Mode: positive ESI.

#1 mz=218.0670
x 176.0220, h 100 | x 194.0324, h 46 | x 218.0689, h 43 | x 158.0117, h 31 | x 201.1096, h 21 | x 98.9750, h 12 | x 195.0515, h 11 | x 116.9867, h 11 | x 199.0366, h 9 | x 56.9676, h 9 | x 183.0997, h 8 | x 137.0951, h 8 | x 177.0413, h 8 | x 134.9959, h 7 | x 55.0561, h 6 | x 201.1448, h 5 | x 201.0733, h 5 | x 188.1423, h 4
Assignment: Probably not a sample metabolite as such: calcium adduct ion, CaC5H14N4O3+. (p = 0.59). Retention time: 726 s.

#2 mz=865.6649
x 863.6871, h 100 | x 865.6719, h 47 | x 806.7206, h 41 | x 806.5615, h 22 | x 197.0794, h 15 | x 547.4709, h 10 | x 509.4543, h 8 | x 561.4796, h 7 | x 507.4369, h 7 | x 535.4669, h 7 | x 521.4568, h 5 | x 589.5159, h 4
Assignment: Ion formula C53H94KO6+; adduct and structure open. This ion alone may not settle the call. Some main peaks are unassigned, so the spectrum may be mixed. Retention time: 601 s.

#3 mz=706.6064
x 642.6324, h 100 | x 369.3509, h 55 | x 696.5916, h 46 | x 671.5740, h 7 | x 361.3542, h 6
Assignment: Ion formula C47H80NO3+; adduct and structure open. Some main peaks are unassigned, so the spectrum may be mixed. Retention time: 557 s.

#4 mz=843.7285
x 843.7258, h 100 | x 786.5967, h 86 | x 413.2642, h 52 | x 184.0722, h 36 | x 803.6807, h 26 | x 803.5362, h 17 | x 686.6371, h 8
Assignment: Ion formula probably C49H100N2O6P+. Retention time: 548 s.

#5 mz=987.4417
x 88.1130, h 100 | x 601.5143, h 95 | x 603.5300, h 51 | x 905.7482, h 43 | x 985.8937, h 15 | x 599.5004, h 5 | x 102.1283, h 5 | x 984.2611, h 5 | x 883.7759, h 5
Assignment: By mass alone: 102.1283 C6H16N+, 88.1130 C5H14N+. Retention time: 631 s.

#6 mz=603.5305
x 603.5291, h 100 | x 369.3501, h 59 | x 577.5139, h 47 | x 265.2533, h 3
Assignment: Candidate ion formulas, none certain: C39H71O4+, score 0.74. Top candidate: [M+H]+ of C39H70O4. If C39H71O4+: main product ions: 577.5139 C37H69O4+, 369.3501 C27H45+, 265.2533 C18H33O+. Retention time: 639 s.

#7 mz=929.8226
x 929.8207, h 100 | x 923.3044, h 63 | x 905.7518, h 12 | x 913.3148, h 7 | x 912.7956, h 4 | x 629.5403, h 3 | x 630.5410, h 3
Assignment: Ion formula C58H109N2O6+; adduct and structure open. This ion alone may not settle the call. Retention time: 632 s.

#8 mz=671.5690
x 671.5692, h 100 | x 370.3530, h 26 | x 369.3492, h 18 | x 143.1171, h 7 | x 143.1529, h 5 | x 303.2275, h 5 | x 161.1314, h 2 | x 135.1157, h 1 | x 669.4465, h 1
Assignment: Likely the lipid CE 18:2 (C45H76O2, [M+Na]+). (p = 0.76). Retention time: 692 s.
Peak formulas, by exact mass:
- 135.1157 C10H15+
- 161.1314 C12H17+
- 303.2275 C18H32NaO2+
- 671.5692 C45H76NaO2+ (precursor)

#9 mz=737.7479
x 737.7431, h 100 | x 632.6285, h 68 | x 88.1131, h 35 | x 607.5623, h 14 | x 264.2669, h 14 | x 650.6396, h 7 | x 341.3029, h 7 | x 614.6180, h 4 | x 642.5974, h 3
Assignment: By mass alone: 88.1131 C5H14N+. Candidate ion formulas, none certain: C47H97N2O3+, score 0.20. Retention time: 537 s.

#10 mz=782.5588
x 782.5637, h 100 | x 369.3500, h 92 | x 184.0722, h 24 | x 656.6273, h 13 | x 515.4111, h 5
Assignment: Likely formula C44H80NO8P ([M+H]+, ion C44H81NO8P+). (p = 0.75). Retention time: 674 s.
Peak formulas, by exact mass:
- 184.0722 C5H15NO4P+
- 369.3500 C27H45+
- 515.4111 C33H55O4+
- 782.5637 C44H81NO8P+ (precursor)

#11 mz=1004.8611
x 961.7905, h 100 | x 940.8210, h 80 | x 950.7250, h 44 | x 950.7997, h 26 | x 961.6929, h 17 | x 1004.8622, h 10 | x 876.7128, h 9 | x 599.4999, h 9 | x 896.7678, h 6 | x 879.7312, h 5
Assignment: Ion formula probably C65H114NO6+. Some main peaks are unassigned, so the spectrum may be mixed. Retention time: 605 s.

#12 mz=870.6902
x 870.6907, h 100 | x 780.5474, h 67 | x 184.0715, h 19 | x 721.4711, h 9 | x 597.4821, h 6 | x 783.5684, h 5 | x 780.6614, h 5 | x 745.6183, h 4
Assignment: Ion formula probably C50H97NO8P+. Retention time: 549 s.

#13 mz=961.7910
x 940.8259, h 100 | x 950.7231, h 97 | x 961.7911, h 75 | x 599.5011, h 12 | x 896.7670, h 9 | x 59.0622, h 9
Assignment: Ion formula probably C61H105N2O6+. This ion alone may not settle the call. Some main peaks are unassigned, so the spectrum may be mixed. Retention time: 605 s.

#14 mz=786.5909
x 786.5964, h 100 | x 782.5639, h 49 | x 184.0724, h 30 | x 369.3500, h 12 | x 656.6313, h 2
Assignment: Ion formula probably C44H85NO8P+. Retention time: 674 s.

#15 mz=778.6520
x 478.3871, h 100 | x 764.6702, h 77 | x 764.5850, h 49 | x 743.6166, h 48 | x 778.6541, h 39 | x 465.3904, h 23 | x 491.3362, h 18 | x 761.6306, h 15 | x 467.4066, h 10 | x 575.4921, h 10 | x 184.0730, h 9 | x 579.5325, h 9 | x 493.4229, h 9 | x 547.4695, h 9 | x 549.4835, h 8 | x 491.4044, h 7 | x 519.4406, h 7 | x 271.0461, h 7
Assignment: Neutral losses: NH3 to 761.6306, H2O + NH3 to 743.6166. Retention time: 579 s.

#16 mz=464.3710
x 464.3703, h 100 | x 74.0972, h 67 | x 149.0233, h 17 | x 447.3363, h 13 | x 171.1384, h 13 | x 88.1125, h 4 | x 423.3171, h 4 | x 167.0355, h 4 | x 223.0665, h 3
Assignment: Ion formula probably C28H50NO4+. (p = 0.87). Retention time: 1043 s.
Peak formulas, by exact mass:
- 74.0972 C4H12N+
- 88.1125 C5H14N+
- 149.0233 C8H5O3+
- 171.1384 C10H19O2+
- 464.3703 C28H50NO4+ (precursor)

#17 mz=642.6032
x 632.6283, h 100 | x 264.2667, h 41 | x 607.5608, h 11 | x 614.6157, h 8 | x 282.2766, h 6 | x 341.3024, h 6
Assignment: Ion formula C39H80NO5+; adduct and structure open. Some main peaks are unassigned, so the spectrum may be mixed. Retention time: 537 s.

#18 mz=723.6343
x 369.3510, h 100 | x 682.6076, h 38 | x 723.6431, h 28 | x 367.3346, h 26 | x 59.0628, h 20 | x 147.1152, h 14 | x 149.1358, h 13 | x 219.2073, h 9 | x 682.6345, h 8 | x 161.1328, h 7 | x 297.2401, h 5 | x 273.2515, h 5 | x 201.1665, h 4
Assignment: Ion formula probably C47H83N2O3+. This ion alone may not settle the call. (p = 0.57). Retention time: 596 s.
Peak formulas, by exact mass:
- 147.1152 C11H15+
- 161.1328 C12H17+
- 219.2073 C11H27N2O2+
- 273.2515 C15H33N2O2+
- 297.2401 C18H33O3+
- 367.3346 C27H43+
- 369.3510 C27H45+
- 682.6076 C45H80NO3+ (loss of C2H3N)
- 723.6431 C47H83N2O3+ (precursor)

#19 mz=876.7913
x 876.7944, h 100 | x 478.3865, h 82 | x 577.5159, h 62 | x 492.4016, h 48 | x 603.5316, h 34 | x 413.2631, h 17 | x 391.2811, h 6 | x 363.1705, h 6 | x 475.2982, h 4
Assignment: Ion formula probably C55H106NO6+. Class: Glycerolipids. (p = 0.74). Retention time: 680 s.
Peak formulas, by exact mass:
- 391.2811 C24H39O4+
- 478.3865 C29H52NO4+
- 492.4016 C30H54NO4+
- 577.5159 C37H69O4+
- 603.5316 C39H71O4+
- 876.7944 C55H106NO6+ (precursor)

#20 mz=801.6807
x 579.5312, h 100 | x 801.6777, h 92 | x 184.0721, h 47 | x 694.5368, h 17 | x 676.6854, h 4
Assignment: Ion formula probably C46H94N2O6P+. Retention time: 576 s.

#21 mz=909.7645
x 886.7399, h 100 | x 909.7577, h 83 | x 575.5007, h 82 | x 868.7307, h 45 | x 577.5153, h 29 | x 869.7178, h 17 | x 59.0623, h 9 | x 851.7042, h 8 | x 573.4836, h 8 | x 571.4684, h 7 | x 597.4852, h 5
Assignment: Ion formula probably C57H101N2O6+. This ion alone may not settle the call. (p = 0.68). Retention time: 589 s.
Peak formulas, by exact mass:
- 851.7042 C55H95O6+ (loss of C2H6N2)
- 868.7307 C55H98NO6+ (loss of C2H3N)
- 909.7577 C57H101N2O6+ (precursor)

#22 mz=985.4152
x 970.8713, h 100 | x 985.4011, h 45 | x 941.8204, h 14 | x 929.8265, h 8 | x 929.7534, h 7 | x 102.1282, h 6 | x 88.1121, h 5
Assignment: By mass alone: 102.1282 C6H16N+, 88.1121 C5H14N+. Retention time: 633 s.

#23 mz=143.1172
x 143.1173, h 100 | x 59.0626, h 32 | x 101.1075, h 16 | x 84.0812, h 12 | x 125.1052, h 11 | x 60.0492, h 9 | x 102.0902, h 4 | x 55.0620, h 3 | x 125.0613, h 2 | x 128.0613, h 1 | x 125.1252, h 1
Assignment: Ion formula probably C7H15N2O+. This ion alone may not settle the call. Retention time: 690 s.

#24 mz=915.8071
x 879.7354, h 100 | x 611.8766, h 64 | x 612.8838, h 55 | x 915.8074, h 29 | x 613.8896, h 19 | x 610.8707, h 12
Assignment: Ion formula probably C57H107N2O6+. This ion alone may not settle the call. Some main peaks are unassigned, so the spectrum may be mixed. Retention time: 627 s.

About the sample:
Sample origin: Homo sapiens
Material: plasma
Dataset: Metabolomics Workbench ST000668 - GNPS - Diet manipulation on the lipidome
